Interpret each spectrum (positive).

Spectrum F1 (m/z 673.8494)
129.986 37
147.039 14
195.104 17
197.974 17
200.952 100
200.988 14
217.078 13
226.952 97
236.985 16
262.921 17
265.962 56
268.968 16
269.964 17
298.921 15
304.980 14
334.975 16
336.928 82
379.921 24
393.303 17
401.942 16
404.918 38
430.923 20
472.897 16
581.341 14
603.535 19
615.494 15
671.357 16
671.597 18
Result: Likely inorganic or metal-containing ion. Estimated probability 0.65. Elutes at 705 s.

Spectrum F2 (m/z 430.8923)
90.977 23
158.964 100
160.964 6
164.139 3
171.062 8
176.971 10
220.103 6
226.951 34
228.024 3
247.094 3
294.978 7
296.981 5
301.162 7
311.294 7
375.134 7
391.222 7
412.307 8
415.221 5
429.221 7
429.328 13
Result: Likely inorganic or metal-containing ion. Estimated probability 0.80. Elutes at 705 s.

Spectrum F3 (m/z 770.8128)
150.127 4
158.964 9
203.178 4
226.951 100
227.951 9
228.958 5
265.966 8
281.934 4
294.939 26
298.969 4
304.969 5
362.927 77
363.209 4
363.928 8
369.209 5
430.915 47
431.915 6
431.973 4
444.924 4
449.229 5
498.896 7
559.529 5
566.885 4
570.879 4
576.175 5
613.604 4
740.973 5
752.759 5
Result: Probably not a sample metabolite as such: salt cluster ion, C9H11O22PNa10K+. Estimated probability 0.65. Elutes at 708 s.
